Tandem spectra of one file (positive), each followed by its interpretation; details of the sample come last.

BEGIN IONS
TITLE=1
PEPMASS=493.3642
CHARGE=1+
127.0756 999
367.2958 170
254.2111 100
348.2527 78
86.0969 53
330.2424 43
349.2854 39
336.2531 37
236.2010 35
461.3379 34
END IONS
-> C28H49N2O5+; most likely C28H48N2O5 as [M+H]+. No structure assigned. Class: Carboxylic acids and derivatives. Retention time: 6.4 min.
Annotated peaks: 86.0969 C5H12N+; 127.0756 C7H11O2+; 367.2958 C21H39N2O3+

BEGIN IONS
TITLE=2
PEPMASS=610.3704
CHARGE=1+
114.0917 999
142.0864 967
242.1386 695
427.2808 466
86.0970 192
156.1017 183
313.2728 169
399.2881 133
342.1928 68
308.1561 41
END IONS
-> Small ions: 142.0864 C7H12NO2+, 114.0917 C6H12NO+, 86.0970 C5H12N+. Retention time: 6.5 min.

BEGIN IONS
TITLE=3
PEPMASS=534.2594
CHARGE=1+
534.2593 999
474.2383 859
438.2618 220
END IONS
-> Tentative composition C27H42ClNNaO6+. This ion alone may not settle the call. Retention time: 6.3 min.

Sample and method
Organism or sample type: Stachytarpheta cayennensis
Instrument: Q Exactive
Extract: methanol-water (4:1)
Material: plant
Latitude and longitude as deposited: 21.64 N, 158.07 W
Method: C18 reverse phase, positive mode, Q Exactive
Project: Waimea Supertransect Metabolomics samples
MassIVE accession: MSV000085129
